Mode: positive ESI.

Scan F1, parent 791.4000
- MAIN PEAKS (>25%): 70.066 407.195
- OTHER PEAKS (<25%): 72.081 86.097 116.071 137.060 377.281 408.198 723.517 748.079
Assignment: Ion C44H56N4NaO8+, likely [2M+Na]+ of C22H28N2O4; structure open. Another ion of the same compound would help confirm this. Observed at 3.0 min.

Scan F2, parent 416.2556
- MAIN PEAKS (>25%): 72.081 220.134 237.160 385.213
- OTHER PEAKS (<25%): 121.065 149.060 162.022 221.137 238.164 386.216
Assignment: Losses from the precursor: CH5N to 385.213. Fragments with one fitting formula: 121.065 C8H9O+, 72.081 C4H10N+. Formula: undetermined. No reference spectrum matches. Observed at 3.1 min.

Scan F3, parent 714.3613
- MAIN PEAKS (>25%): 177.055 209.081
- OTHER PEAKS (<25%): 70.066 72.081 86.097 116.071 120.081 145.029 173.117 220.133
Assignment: Fragments with one fitting formula: 173.117 C9H17O3+, 120.081 C8H10N+, 116.071 C5H10NO2+, 86.097 C5H12N+, 72.081 C4H10N+, 70.066 C4H8N+. Commonly read as 120.081 (phenylalanine immonium), 70.066 (proline immonium), though other structures fit. Formula: undetermined. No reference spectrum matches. Observed at 3.0 min.

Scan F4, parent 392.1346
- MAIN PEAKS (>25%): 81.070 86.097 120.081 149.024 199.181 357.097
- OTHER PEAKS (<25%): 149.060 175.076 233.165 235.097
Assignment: Losses from the precursor: H2O + NH3 to 357.097. Assigned ions: 357.097 C19H17O7+, 235.097 C13H15O4+, 175.076 C11H11O2+, 149.060 C9H9O2+, 149.024 C8H5O3+, 81.070 C6H9+. Tentative composition C19H22NO8+. Observed at 3.0 min.

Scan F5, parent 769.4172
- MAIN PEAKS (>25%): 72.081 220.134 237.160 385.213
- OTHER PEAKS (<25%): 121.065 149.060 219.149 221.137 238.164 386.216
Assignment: Tentative composition C44H57N4O8+. Observed at 3.1 min.

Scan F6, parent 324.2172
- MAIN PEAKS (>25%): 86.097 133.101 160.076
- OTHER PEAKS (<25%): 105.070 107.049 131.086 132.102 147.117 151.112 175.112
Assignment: Likely JA-L-Ile, CCC=CCC1C(=O)CCC1CC(=O)NC(C(=O)O)C(C)CC or a close isomer (C18H29NO4, [M+H]+). Likely class: Carboxylic acids and derivatives. Observed at 2.9 min.
Possible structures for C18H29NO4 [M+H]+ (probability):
JA-L-Ile, CCC=CCC1C(=O)CCC1CC(=O)NC(C(=O)O)C(C)CC 0.44
CCC=CCC1C(=O)CCC1CC(=O)NC(CC(C)C)C(=O)O 0.19
not listed 0.37

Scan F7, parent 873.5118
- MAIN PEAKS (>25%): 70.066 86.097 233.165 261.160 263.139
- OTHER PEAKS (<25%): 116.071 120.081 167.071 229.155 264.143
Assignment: Fragments with one fitting formula: 167.071 C9H11O3+, 120.081 C8H10N+, 116.071 C5H10NO2+, 86.097 C5H12N+, 70.066 C4H8N+. Commonly read as 86.097 (leucine or isoleucine immonium), 70.066 (proline immonium), though other structures fit. Formula: undetermined. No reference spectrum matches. Observed at 3.1 min.

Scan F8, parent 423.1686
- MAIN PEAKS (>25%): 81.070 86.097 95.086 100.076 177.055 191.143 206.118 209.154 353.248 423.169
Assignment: Tentative composition C22H28KN2O4+. Another ion of the same compound would help confirm this. Observed at 3.1 min.

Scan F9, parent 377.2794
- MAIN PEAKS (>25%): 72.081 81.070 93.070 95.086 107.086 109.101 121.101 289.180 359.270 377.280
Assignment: Losses from the precursor: H2O to 359.270. Tentative composition C22H37N2O3+. Another ion of the same compound would help confirm this. Observed at 3.0 min.

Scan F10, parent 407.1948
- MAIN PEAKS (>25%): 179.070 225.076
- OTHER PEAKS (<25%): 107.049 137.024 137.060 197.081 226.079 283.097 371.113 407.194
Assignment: Ion C22H28N2NaO4+, likely [M+Na]+ of C22H28N2O4; structure open. Another ion of the same compound would help confirm this. Observed at 2.9 min.

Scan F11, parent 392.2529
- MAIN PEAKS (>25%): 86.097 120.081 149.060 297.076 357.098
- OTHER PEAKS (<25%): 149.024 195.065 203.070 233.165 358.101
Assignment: Fragments with one fitting formula: 120.081 C8H10N+, 86.097 C5H12N+. Commonly read as 120.081 (phenylalanine immonium), 86.097 (leucine or isoleucine immonium), though other structures fit. Formula: undetermined. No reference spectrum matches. Observed at 3.0 min.

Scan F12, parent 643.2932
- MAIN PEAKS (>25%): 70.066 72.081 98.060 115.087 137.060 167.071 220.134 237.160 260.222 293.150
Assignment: Tentative composition C30H44N4NaO10+. Another ion of the same compound would help confirm this. Observed at 3.1 min.

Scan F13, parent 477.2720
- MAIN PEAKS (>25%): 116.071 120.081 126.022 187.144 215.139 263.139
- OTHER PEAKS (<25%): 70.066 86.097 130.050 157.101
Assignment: Main product ions: 187.144 C9H19N2O2+, 120.081 C8H10N+, 116.071 C5H10NO2+. Tentative composition C24H37N4O6+. Observed at 3.0 min.

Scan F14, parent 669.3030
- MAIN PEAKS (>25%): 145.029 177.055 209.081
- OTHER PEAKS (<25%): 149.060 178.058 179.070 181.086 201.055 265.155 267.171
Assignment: Tentative composition C35H45N2O11+. Observed at 3.0 min.

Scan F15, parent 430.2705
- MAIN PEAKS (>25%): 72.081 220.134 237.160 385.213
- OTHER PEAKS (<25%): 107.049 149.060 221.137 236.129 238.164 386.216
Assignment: Losses from the precursor: C2H7N to 385.213. Tentative formulas, best first: C24H36N3O4+ (score 0.63, explains 91%). The first would be C24H35N3O4 as [M+H]+. Assuming C24H36N3O4+: fragment formulas: 385.213 C22H29N2O4+, 237.160 C13H21N2O2+, 220.134 C13H18NO2+. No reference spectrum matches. Observed at 2.9 min.

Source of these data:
Organism: Mus musculus
Mass spectrometer: Q Exactive
Study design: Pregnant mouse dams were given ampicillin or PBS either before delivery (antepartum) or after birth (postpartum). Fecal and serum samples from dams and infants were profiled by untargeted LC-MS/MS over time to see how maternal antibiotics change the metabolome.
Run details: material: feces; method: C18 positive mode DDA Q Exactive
Title: Maternal Infant Mouse Antibiotics
